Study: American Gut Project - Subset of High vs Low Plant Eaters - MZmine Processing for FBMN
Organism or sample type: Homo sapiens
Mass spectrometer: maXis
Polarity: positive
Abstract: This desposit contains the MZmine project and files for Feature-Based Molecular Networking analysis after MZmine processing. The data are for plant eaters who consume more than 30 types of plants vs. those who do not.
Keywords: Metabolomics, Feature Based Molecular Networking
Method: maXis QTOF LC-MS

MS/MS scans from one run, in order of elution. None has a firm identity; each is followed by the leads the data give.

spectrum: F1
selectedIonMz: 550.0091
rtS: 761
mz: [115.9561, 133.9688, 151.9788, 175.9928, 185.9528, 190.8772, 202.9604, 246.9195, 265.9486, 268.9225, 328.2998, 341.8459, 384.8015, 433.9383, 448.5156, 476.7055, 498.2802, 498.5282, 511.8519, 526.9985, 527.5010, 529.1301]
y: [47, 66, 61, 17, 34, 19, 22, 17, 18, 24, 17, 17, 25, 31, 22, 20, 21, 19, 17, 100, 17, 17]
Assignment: Likely inorganic or metal-containing ion. (p = 0.65)

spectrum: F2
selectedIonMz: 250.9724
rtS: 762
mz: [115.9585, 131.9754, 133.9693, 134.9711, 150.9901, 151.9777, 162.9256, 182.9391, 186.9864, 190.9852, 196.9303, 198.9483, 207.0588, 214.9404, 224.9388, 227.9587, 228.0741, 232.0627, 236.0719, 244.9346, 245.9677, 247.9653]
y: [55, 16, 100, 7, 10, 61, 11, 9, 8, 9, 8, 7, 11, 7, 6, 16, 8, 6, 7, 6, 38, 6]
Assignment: Likely inorganic or metal-containing ion. (p = 0.80)

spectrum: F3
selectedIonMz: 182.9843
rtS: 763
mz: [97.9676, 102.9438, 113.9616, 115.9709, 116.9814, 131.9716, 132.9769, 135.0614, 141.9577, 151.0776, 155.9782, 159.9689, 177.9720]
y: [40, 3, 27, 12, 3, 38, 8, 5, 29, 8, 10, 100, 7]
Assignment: Likely inorganic or metal-containing ion. (p = 0.80)

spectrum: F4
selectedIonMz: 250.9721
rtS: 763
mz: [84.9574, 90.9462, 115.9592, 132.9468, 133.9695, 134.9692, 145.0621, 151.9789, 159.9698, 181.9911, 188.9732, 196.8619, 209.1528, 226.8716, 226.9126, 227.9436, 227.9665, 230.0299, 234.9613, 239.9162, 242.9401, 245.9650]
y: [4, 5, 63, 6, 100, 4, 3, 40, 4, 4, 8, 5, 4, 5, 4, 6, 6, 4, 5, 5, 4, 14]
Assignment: Likely inorganic or metal-containing ion. (p = 0.80)

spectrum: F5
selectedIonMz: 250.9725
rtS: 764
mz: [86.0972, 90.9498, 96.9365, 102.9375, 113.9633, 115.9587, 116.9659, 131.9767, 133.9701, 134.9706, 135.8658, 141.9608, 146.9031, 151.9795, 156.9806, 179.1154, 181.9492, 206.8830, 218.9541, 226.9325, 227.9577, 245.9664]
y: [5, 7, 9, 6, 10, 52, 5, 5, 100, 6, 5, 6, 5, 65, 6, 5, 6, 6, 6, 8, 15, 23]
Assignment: Likely inorganic or metal-containing ion. (p = 0.80)

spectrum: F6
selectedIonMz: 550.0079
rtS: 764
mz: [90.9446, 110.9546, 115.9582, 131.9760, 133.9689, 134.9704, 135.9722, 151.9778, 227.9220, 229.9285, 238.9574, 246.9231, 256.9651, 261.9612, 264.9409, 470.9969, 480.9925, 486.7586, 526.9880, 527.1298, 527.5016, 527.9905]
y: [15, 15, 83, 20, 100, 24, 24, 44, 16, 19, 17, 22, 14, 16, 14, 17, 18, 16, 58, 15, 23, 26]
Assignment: Likely inorganic or metal-containing ion. (p = 0.65)

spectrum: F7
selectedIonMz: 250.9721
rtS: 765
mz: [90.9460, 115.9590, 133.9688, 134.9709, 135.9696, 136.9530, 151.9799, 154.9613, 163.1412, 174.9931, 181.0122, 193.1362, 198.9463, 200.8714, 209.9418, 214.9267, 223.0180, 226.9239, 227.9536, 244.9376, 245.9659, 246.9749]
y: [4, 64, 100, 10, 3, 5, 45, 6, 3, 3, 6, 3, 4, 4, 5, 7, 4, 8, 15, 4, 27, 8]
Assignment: Likely inorganic or metal-containing ion. (p = 0.80)

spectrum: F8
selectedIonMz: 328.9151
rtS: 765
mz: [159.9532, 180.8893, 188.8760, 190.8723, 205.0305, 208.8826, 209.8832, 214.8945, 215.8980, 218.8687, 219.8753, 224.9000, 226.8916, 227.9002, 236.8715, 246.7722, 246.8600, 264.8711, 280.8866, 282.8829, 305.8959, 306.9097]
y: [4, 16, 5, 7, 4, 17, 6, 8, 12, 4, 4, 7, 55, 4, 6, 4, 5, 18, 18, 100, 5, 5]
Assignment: Likely inorganic or metal-containing ion. (p = 0.80)

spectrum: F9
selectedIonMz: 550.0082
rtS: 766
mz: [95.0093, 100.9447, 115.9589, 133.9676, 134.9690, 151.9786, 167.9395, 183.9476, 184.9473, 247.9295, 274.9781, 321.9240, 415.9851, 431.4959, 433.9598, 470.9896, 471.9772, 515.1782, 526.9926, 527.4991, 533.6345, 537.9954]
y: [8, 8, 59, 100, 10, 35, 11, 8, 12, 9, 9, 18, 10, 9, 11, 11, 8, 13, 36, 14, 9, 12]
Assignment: Likely inorganic or metal-containing ion. (p = 0.65)

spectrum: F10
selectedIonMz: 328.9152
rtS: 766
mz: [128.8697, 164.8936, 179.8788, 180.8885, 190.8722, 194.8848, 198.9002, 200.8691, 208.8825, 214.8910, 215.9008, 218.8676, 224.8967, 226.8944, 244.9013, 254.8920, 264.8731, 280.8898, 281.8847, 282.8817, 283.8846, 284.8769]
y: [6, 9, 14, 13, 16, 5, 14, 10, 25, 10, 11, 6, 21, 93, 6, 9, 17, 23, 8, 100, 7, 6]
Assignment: Likely inorganic or metal-containing ion. (p = 0.80)

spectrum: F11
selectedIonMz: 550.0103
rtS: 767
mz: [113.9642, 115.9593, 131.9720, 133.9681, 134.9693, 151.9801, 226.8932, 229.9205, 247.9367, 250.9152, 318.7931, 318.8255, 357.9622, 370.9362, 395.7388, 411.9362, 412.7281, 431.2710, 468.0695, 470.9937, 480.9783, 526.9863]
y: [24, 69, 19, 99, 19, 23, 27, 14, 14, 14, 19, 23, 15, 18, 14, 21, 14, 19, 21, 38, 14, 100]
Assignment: Likely inorganic or metal-containing ion. (p = 0.65)

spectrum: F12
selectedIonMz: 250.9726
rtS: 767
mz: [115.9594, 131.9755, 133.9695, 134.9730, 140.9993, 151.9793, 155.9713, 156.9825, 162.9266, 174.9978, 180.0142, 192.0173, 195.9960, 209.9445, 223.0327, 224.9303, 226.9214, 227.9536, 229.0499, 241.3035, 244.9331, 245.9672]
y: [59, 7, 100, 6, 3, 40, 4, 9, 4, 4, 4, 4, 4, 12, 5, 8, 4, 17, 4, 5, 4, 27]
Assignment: Likely inorganic or metal-containing ion. (p = 0.80)

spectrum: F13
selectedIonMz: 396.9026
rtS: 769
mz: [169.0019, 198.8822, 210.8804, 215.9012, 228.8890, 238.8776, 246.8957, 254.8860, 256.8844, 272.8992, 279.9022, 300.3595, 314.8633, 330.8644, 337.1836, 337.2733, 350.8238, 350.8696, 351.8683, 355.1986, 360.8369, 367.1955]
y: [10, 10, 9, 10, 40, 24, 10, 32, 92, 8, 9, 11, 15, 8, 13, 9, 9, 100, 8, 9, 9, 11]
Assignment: Likely inorganic or metal-containing ion. (p = 0.65)

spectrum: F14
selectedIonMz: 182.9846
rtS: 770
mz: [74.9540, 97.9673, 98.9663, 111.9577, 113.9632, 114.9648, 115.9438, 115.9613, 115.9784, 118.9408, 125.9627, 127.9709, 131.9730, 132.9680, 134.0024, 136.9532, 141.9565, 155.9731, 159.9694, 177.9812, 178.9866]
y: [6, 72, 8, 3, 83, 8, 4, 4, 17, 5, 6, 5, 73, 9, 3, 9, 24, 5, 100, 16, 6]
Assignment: Likely inorganic or metal-containing ion. (p = 0.80)

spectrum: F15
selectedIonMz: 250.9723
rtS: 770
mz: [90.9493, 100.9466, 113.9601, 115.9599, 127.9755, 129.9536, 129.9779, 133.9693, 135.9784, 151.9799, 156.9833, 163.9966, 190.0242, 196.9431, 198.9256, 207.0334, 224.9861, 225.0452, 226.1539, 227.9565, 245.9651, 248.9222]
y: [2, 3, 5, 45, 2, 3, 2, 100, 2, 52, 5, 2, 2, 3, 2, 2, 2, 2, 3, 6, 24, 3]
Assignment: Likely inorganic or metal-containing ion. (p = 0.80)

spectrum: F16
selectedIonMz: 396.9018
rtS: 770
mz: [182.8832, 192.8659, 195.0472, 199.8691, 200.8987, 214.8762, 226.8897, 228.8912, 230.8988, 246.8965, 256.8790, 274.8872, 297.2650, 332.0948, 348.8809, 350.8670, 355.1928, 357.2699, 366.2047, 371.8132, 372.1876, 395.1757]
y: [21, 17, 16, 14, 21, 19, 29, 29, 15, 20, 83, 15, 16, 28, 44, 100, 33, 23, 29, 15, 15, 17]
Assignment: Likely inorganic or metal-containing ion. (p = 0.65)

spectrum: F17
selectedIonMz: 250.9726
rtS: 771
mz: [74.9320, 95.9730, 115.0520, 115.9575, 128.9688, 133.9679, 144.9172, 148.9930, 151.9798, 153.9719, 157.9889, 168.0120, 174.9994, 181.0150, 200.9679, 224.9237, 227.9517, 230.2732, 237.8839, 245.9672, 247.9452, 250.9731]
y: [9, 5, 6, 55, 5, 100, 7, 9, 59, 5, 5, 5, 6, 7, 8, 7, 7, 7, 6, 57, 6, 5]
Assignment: Likely inorganic or metal-containing ion. (p = 0.80)

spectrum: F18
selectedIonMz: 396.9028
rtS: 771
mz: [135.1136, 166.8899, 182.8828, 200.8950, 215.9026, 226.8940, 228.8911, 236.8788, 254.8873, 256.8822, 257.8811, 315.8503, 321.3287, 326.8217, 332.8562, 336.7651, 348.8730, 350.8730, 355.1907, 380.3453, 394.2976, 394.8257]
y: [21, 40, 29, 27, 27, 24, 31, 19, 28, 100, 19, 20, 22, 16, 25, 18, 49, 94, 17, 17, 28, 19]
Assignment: Likely inorganic or metal-containing ion. (p = 0.65)

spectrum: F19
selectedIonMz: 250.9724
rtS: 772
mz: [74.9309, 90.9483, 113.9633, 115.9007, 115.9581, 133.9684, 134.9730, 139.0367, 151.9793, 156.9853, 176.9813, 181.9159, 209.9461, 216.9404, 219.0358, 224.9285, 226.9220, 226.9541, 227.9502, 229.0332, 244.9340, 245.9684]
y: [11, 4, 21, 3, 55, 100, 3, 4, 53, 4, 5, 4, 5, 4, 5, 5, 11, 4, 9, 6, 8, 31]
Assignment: Likely inorganic or metal-containing ion. (p = 0.80)

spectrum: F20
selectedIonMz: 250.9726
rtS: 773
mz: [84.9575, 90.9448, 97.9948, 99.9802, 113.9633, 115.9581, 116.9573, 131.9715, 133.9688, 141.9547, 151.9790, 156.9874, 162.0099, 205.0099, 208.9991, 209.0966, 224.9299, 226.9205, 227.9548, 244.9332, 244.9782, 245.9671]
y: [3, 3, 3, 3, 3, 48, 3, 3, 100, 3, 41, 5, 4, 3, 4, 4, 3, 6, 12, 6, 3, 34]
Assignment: Likely inorganic or metal-containing ion. (p = 0.80)

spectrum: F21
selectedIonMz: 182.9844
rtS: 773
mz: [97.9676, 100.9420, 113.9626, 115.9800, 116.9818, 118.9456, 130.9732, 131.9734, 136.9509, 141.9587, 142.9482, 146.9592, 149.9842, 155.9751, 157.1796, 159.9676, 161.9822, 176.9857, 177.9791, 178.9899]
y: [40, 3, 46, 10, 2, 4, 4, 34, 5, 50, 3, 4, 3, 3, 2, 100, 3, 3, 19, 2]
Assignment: Likely inorganic or metal-containing ion. (p = 0.80)

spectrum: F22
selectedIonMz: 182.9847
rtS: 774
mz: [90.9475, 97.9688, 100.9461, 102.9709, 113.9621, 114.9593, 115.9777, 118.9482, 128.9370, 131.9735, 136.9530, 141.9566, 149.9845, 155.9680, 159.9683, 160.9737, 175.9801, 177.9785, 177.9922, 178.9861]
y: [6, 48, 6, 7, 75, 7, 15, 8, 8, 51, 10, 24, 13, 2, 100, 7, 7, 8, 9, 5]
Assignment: Likely inorganic or metal-containing ion. (p = 0.80)
